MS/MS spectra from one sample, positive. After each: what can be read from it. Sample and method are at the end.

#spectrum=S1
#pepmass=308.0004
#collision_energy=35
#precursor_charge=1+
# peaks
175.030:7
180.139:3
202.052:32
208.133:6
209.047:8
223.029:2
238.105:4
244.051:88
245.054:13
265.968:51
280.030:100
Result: Reads as inorganic or metal-containing ion. This scan alone may not settle the call. It comes off at 197 s.

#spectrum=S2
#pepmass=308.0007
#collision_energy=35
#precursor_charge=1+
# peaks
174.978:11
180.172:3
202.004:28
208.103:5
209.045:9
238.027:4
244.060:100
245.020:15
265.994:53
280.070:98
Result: Reads as inorganic or metal-containing ion. This scan alone may not settle the call. It comes off at 195 s.

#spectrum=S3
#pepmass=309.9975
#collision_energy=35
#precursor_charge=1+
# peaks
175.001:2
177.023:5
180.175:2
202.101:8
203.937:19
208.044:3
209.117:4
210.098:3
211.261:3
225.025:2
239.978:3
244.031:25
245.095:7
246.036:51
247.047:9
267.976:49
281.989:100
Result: Reads as inorganic or metal-containing ion. This scan alone may not settle the call. It comes off at 195 s.

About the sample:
Study organism: Brassica oleracea var. capitata
Acquired on: LTQ-FT (Thermo Fisher Scientific)
Sample metadata: organism: Brassica oleracea var. capitata; tissue: leaf; cultivar: Kanpachi
Title: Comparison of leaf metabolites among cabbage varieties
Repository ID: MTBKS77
